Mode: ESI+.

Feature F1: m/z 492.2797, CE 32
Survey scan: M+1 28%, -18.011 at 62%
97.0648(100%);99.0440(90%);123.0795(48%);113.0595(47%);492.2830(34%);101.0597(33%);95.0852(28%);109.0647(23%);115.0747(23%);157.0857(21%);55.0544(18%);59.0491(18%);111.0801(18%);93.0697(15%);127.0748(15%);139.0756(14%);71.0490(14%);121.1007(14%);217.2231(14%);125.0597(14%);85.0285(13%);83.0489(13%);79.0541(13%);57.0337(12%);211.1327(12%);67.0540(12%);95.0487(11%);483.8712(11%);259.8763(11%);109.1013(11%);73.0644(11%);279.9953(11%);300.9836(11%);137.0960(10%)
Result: Best ion formula, uncertain: C23H42NO10+. A better scan would help confirm this. Eluted at 13.4 min.
Peak assignments: 492.2830 C23H42NO10+ (precursor); 211.1327 C12H19O3+; 157.0857 C8H13O3+; 139.0756 C8H11O2+; 137.0960 C9H13O+; 127.0748 C7H11O2+; 125.0597 C7H9O2+; 115.0747 C6H11O2+; 113.0595 C6H9O2+; 111.0801 C7H11O+; 109.1013 C8H13+; 109.0647 C7H9O+; 101.0597 C5H9O2+; 99.0440 C5H7O2+; 97.0648 C6H9O+; 95.0852 C7H11+; 95.0487 C6H7O+; 93.0697 C7H9+; 85.0285 C4H5O2+; 83.0489 C5H7O+; 79.0541 C6H7+; 73.0644 C4H9O+; 71.0490 C4H7O+; 67.0540 C5H7+; 59.0491 C3H7O+; 57.0337 C3H5O+; 55.0544 C4H7+

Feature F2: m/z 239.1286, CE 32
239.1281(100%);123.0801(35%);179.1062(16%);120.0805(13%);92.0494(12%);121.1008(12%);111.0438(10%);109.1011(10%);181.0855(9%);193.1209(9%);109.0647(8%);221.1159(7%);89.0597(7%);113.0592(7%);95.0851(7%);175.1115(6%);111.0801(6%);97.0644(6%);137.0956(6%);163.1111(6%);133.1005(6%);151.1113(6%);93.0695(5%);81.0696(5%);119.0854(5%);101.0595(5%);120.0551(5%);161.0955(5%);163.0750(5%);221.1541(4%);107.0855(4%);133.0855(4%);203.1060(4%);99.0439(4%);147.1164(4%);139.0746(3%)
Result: Precursor loses C2H4O2 to 179.1062. Low-mass fragments fit 147.1164 C11H15+, 133.1005 C10H13+, 119.0854 C9H11+, 109.1011 C8H13+, 107.0855 C8H11+, 95.0851 C7H11+, 93.0695 C7H9+, 92.0494 C6H6N+, 89.0597 C4H9O2+, 81.0696 C6H9+. No formula scored well. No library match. The spectrum may be mixed. Eluted at 12.5 min.

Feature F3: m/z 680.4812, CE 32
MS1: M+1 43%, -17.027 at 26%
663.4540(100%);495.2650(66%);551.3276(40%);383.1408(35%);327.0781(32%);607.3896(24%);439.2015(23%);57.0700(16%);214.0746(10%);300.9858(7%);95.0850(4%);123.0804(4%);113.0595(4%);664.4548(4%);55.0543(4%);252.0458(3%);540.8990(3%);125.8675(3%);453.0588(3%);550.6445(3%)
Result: Tentatively Tris(2,4-di-tert-butylphenyl)phosphate, CC(C)(C)c1ccc(OP(=O)(Oc2ccc(C(C)(C)C)cc2C(C)(C)C)Oc2ccc(C(C)(C)C)cc2C(C)(C)C)c(C(C)(C)C)c1 (C42H63O4P, [M+NH4]+). Eluted at 13.0 min.
Structure candidates for C42H63O4P [M+NH4]+, most likely first: Tris(2,4-di-tert-butylphenyl)phosphate, CC(C)(C)c1ccc(OP(=O)(Oc2ccc(C(C)(C)C)cc2C(C)(C)C)Oc2ccc(C(C)(C)C)cc2C(C)(C)C)c(C(C)(C)C)c1, p=0.57; not listed, p=0.43
Peak assignments: 663.4540 C42H64O4P+ (NH3 lost); 607.3896 C38H56O4P+ (C4H11N lost); 551.3276 C34H48O4P+; 495.2650 C30H40O4P+; 439.2015 C26H32O4P+; 383.1408 C22H24O4P+; 214.0746 C10H15O3P+•; 95.0850 C7H11+; 57.0700 C4H9+

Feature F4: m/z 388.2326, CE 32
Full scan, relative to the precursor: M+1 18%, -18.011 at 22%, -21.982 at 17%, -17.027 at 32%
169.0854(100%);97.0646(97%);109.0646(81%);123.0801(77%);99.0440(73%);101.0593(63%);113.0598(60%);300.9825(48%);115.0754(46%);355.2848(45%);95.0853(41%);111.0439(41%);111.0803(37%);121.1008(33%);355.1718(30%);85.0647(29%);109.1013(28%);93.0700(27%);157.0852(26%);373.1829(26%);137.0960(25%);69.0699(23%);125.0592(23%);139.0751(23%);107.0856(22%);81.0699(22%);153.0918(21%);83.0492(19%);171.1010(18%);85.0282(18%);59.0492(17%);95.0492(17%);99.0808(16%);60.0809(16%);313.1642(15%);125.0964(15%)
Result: Best ion formula, uncertain: C19H34NO7+. Another ion of the same compound would help confirm this. Eluted at 13.1 min.
Peak assignments: 313.1642 C16H25O6+ (C3H9NO lost); 171.1010 C9H15O3+; 169.0854 C9H13O3+; 157.0852 C8H13O3+; 153.0918 C9H13O2+; 139.0751 C8H11O2+; 137.0960 C9H13O+; 125.0964 C8H13O+; 125.0592 C7H9O2+; 115.0754 C6H11O2+; 113.0598 C6H9O2+; 111.0803 C7H11O+; 111.0439 C6H7O2+; 109.1013 C8H13+; 109.0646 C7H9O+; 107.0856 C8H11+; 101.0593 C5H9O2+; 99.0808 C6H11O+; 99.0440 C5H7O2+; 97.0646 C6H9O+; 95.0853 C7H11+; 95.0492 C6H7O+; 93.0700 C7H9+; 85.0647 C5H9O+; 85.0282 C4H5O2+; 83.0492 C5H7O+; 81.0699 C6H9+; 69.0699 C5H9+; 60.0809 C3H10N+; 59.0492 C3H7O+

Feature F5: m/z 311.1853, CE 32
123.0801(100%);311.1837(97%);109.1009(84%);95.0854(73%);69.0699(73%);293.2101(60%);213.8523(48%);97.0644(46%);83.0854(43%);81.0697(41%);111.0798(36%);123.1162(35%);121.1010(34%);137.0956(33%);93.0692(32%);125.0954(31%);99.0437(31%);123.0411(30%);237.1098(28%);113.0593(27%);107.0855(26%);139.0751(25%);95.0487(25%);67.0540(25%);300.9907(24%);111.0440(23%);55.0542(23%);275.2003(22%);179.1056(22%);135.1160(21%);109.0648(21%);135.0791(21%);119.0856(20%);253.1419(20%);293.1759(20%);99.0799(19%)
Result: Best ion formula, uncertain: C17H27O5+. A better scan would help confirm this. The spectrum may be mixed. Eluted at 12.6 min.
Structure candidates for C17H26O5 [M+H]+, most likely first: Botrydial, CC(=O)OC1CC(C)C(C=O)C2(O)C1C(C)(C)CC2(C)C=O, p=0.15; not listed, p=0.85
Peak assignments: 311.1837 C17H27O5+ (precursor); 293.1759 C17H25O4+ (H2O lost); 253.1419 C14H21O4+ (C3H6O lost); 179.1056 C11H15O2+; 139.0751 C8H11O2+; 137.0956 C9H13O+; 135.1160 C10H15+; 135.0791 C9H11O+; 125.0954 C8H13O+; 119.0856 C9H11+; 113.0593 C6H9O2+; 111.0798 C7H11O+; 111.0440 C6H7O2+; 109.1009 C8H13+; 109.0648 C7H9O+; 107.0855 C8H11+; 99.0799 C6H11O+; 99.0437 C5H7O2+; 97.0644 C6H9O+; 95.0854 C7H11+; 95.0487 C6H7O+; 93.0692 C7H9+; 83.0854 C6H11+; 81.0697 C6H9+; 69.0699 C5H9+; 67.0540 C5H7+; 55.0542 C4H7+

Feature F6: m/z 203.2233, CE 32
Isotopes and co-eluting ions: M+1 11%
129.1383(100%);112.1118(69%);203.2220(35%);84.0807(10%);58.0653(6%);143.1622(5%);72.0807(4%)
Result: Likely formula C10H26N4 ([M+H]+, ion C10H27N4+). Likely class: Organonitrogen compounds. Eluted at 12.5 min.
Structure candidates for C10H26N4 [M+H]+, most likely first: Spermine, NCCCNCCCCNCCCN, p=0.30; not listed, p=0.70
Peak assignments: 203.2220 C10H27N4+ (precursor); 129.1383 C7H17N2+ (C3H10N2 lost); 84.0807 C5H10N+; 58.0653 C3H8N+

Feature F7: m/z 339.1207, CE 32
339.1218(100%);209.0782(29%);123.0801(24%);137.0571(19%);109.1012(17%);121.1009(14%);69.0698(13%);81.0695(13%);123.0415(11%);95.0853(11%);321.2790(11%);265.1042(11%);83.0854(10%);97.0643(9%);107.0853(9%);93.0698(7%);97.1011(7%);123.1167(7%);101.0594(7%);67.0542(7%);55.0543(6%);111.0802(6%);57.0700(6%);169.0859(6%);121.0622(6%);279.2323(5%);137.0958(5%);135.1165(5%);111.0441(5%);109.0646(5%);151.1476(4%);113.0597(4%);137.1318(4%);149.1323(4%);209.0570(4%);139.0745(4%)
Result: Likely formula C15H24O6 ([M+K]+, ion C15H24KO6+). Another ion of the same compound would help confirm this. The spectrum may be mixed. Eluted at 12.3 min.
Peak assignments: 339.1218 C15H24KO6+ (precursor); 209.0570 C9H14KO3+; 169.0859 C9H13O3+; 151.1476 C11H19+; 149.1323 C11H17+; 139.0745 C8H11O2+; 137.1318 C10H17+; 137.0958 C9H13O+; 135.1165 C10H15+; 113.0597 C6H9O2+; 111.0802 C7H11O+; 111.0441 C6H7O2+; 109.1012 C8H13+; 109.0646 C7H9O+; 107.0853 C8H11+; 101.0594 C5H9O2+; 97.1011 C7H13+; 97.0643 C6H9O+; 95.0853 C7H11+; 93.0698 C7H9+; 83.0854 C6H11+; 81.0695 C6H9+; 69.0698 C5H9+; 67.0542 C5H7+; 57.0700 C4H9+; 55.0543 C4H7+

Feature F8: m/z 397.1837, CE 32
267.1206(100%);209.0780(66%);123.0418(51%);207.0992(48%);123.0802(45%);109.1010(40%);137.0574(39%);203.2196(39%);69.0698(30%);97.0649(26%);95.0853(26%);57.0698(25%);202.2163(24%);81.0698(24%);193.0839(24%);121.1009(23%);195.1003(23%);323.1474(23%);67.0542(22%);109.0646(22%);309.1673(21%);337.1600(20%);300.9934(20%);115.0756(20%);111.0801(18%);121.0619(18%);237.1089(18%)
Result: Likely formula C18H30O8 ([M+Na]+, ion C18H30NaO8+). The spectrum may be mixed. Eluted at 12.4 min.
Peak assignments: 337.1600 C16H26NaO6+ (C2H4O2 lost); 237.1089 C11H18NaO4+; 209.0780 C9H14NaO4+; 207.0992 C10H16NaO3+; 195.1003 C11H15O3+; 193.0839 C9H14NaO3+; 137.0574 C6H10NaO2+; 123.0418 C5H8NaO2+; 121.0619 C6H10NaO+; 115.0756 C6H11O2+; 111.0801 C7H11O+; 109.1010 C8H13+; 109.0646 C7H9O+; 97.0649 C6H9O+; 95.0853 C7H11+; 81.0698 C6H9+; 69.0698 C5H9+; 67.0542 C5H7+; 57.0698 C4H9+

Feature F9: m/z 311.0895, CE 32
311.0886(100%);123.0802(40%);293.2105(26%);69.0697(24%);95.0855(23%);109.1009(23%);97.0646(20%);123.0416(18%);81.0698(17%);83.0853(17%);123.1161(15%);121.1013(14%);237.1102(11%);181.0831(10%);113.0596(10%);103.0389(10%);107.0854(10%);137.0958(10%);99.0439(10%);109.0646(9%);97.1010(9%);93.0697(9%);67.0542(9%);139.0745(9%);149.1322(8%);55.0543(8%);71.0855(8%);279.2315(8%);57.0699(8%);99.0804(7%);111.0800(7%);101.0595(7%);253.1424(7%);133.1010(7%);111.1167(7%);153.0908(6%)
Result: Likely formula C13H20O6 ([M+K]+, ion C13H20KO6+). Another ion of the same compound would help confirm this. The spectrum may be mixed. Eluted at 12.3 min.
Peak assignments: 311.0886 C13H20KO6+ (precursor); 237.1102 C13H17O4+ (H3KO2 lost); 153.0908 C9H13O2+; 149.1322 C11H17+; 139.0745 C8H11O2+; 137.0958 C9H13O+; 133.1010 C10H13+; 113.0596 C6H9O2+; 111.1167 C8H15+; 111.0800 C7H11O+; 109.1009 C8H13+; 109.0646 C7H9O+; 107.0854 C8H11+; 103.0389 C4H7O3+; 101.0595 C5H9O2+; 99.0804 C6H11O+; 99.0439 C5H7O2+; 97.1010 C7H13+; 97.0646 C6H9O+; 95.0855 C7H11+; 93.0697 C7H9+; 83.0853 C6H11+; 81.0698 C6H9+; 71.0855 C5H11+; 69.0697 C5H9+; 67.0542 C5H7+; 57.0699 C4H9+; 55.0543 C4H7+

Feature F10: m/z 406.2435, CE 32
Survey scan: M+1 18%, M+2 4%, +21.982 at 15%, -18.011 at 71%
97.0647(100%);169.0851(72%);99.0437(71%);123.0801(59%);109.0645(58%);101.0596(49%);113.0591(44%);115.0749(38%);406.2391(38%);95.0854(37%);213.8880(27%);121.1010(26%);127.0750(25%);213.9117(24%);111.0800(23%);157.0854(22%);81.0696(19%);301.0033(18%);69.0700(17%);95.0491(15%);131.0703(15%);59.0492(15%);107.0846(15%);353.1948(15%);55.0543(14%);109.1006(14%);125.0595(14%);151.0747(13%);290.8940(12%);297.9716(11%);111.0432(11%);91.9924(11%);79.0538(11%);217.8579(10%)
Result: Likely formula C19H32O8 ([M+NH4]+, ion C19H36NO8+). Eluted at 13.2 min.
Peak assignments: 406.2391 C19H36NO8+ (precursor); 353.1948 C19H29O6+ (2 H2O + NH3 lost); 169.0851 C9H13O3+; 157.0854 C8H13O3+; 151.0747 C9H11O2+; 131.0703 C6H11O3+; 127.0750 C7H11O2+; 125.0595 C7H9O2+; 115.0749 C6H11O2+; 113.0591 C6H9O2+; 111.0800 C7H11O+; 111.0432 C6H7O2+; 109.1006 C8H13+; 109.0645 C7H9O+; 107.0846 C8H11+; 101.0596 C5H9O2+; 99.0437 C5H7O2+; 97.0647 C6H9O+; 95.0854 C7H11+; 95.0491 C6H7O+; 81.0696 C6H9+; 79.0538 C6H7+; 69.0700 C5H9+; 59.0492 C3H7O+; 55.0543 C4H7+

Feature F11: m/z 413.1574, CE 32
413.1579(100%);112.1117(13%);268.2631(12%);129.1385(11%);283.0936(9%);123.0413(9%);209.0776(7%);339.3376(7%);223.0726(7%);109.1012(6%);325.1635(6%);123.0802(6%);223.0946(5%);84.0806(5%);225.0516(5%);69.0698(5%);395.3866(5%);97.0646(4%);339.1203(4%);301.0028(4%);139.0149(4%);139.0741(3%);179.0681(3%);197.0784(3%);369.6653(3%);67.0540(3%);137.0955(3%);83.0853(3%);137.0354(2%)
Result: Low-mass fragments fit 129.1385 C7H17N2+, 112.1117 C7H14N+, 109.1012 C8H13+, 84.0806 C5H10N+, 83.0853 C6H11+, 69.0698 C5H9+, 67.0540 C5H7+. No formula scored well. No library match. The spectrum may be mixed. Eluted at 12.3 min.

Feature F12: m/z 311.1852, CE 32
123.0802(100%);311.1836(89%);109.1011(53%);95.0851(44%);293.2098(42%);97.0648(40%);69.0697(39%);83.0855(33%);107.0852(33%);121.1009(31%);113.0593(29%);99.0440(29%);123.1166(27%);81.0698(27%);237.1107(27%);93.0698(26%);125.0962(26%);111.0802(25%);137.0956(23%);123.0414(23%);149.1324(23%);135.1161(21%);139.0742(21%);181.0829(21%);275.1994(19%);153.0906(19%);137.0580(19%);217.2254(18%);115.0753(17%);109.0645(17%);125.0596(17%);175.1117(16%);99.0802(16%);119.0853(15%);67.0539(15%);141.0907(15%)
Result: Best ion formula, uncertain: C15H28NaO5+. The spectrum may be mixed. Eluted at 13.4 min.
Peak assignments: 311.1836 C15H28NaO5+ (precursor); 237.1107 C11H18NaO4+ (C4H10O lost); 181.0829 C8H14NaO3+; 175.1117 C12H15O+; 153.0906 C9H13O2+; 149.1324 C11H17+; 141.0907 C8H13O2+; 139.0742 C8H11O2+; 137.0956 C9H13O+; 137.0580 C6H10NaO2+; 135.1161 C10H15+; 125.0962 C8H13O+; 125.0596 C7H9O2+; 123.0414 C5H8NaO2+; 119.0853 C9H11+; 115.0753 C6H11O2+; 113.0593 C6H9O2+; 111.0802 C7H11O+; 109.1011 C8H13+; 109.0645 C7H9O+; 107.0852 C8H11+; 99.0802 C6H11O+; 99.0440 C5H7O2+; 97.0648 C6H9O+; 95.0851 C7H11+; 93.0698 C7H9+; 83.0855 C6H11+; 81.0698 C6H9+; 69.0697 C5H9+; 67.0539 C5H7+

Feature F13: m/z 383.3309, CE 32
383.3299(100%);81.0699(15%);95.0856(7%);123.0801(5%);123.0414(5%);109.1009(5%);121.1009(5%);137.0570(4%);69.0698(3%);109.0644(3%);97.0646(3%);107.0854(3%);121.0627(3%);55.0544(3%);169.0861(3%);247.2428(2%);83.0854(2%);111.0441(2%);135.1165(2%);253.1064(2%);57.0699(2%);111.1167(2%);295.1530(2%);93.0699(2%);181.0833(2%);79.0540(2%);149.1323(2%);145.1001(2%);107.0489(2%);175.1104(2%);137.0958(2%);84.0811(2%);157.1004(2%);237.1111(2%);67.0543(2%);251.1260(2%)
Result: Low-mass fragments fit 157.1004 C12H13+, 149.1323 C11H17+, 135.1165 C10H15+, 111.1167 C8H15+, 109.1009 C8H13+, 107.0854 C8H11+, 95.0856 C7H11+, 93.0699 C7H9+, 84.0811 C5H10N+, 83.0854 C6H11+, 81.0699 C6H9+, 79.0540 C6H7+, 69.0698 C5H9+, 67.0543 C5H7+, 57.0699 C4H9+, 55.0544 C4H7+. No formula scored well. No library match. The spectrum may be mixed. Eluted at 12.4 min.

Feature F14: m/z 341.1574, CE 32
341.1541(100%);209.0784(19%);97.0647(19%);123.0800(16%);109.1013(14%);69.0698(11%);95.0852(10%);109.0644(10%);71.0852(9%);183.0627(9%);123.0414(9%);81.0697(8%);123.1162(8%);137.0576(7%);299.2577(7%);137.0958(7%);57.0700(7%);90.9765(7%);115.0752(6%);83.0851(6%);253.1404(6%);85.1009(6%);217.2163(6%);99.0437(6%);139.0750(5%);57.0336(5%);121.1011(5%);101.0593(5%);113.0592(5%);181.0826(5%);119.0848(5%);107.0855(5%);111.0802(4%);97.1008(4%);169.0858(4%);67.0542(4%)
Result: Likely formula C15H26O7 ([M+Na]+, ion C15H26NaO7+). A better scan would help confirm this. The spectrum may be mixed. Eluted at 12.5 min.
Peak assignments: 341.1541 C15H26NaO7+ (precursor); 253.1404 C12H22NaO4+ (C3H4O3 lost); 209.0784 C9H14NaO4+; 183.0627 C7H12NaO4+; 181.0826 C8H14NaO3+; 169.0858 C9H13O3+; 139.0750 C8H11O2+; 137.0958 C9H13O+; 137.0576 C6H10NaO2+; 123.0414 C5H8NaO2+; 119.0848 C9H11+; 115.0752 C6H11O2+; 113.0592 C6H9O2+; 111.0802 C7H11O+; 109.1013 C8H13+; 109.0644 C7H9O+; 107.0855 C8H11+; 101.0593 C5H9O2+; 99.0437 C5H7O2+; 97.1008 C7H13+; 97.0647 C6H9O+; 95.0852 C7H11+; 85.1009 C6H13+; 83.0851 C6H11+; 81.0697 C6H9+; 71.0852 C5H11+; 69.0698 C5H9+; 67.0542 C5H7+; 57.0700 C4H9+; 57.0336 C3H5O+

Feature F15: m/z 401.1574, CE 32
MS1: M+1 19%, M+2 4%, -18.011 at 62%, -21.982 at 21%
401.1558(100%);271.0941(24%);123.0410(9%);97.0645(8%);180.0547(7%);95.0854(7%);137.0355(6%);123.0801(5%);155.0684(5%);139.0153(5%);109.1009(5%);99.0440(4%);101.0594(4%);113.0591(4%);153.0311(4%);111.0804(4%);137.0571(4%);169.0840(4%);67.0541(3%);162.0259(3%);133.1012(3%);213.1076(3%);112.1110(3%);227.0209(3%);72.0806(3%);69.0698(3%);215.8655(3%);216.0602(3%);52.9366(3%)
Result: Best ion formula, uncertain: C20H26NaO7+. Eluted at 12.3 min.
Peak assignments: 401.1558 C20H26NaO7+ (precursor); 180.0547 C11H9NaO+•; 169.0840 C7H14NaO3+; 155.0684 C6H12NaO3+; 153.0311 C9H6NaO+; 137.0571 C6H10NaO2+; 133.1012 C10H13+; 123.0410 C5H8NaO2+; 113.0591 C6H9O2+; 111.0804 C7H11O+; 109.1009 C8H13+; 101.0594 C5H9O2+; 99.0440 C5H7O2+; 97.0645 C6H9O+; 95.0854 C7H11+; 69.0698 C5H9+; 67.0541 C5H7+

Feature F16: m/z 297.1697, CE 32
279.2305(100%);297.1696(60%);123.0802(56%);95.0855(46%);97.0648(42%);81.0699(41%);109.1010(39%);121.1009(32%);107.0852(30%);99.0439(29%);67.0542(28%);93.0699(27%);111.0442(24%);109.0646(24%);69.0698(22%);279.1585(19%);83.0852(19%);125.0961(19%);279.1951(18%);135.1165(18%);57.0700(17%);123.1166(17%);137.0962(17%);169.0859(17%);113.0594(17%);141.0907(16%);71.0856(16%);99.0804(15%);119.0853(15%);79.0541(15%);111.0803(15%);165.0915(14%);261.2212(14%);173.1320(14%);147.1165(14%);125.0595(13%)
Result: Best ion formula, uncertain: C16H25O5+. A better scan would help confirm this. The spectrum may be mixed. Eluted at 13.2 min.
Peak assignments: 297.1696 C16H25O5+ (precursor); 279.1585 C16H23O4+ (H2O lost); 173.1320 C13H17+; 169.0859 C9H13O3+; 165.0915 C10H13O2+; 147.1165 C11H15+; 141.0907 C8H13O2+; 137.0962 C9H13O+; 135.1165 C10H15+; 125.0961 C8H13O+; 125.0595 C7H9O2+; 119.0853 C9H11+; 113.0594 C6H9O2+; 111.0803 C7H11O+; 111.0442 C6H7O2+; 109.1010 C8H13+; 109.0646 C7H9O+; 107.0852 C8H11+; 99.0804 C6H11O+; 99.0439 C5H7O2+; 97.0648 C6H9O+; 95.0855 C7H11+; 93.0699 C7H9+; 83.0852 C6H11+; 81.0699 C6H9+; 79.0541 C6H7+; 71.0856 C5H11+; 69.0698 C5H9+; 67.0542 C5H7+; 57.0700 C4H9+

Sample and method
Organism: Mus musculus
Mass spectrometer: Thermo Q Exactive HF hybrid Orbitrap
Sample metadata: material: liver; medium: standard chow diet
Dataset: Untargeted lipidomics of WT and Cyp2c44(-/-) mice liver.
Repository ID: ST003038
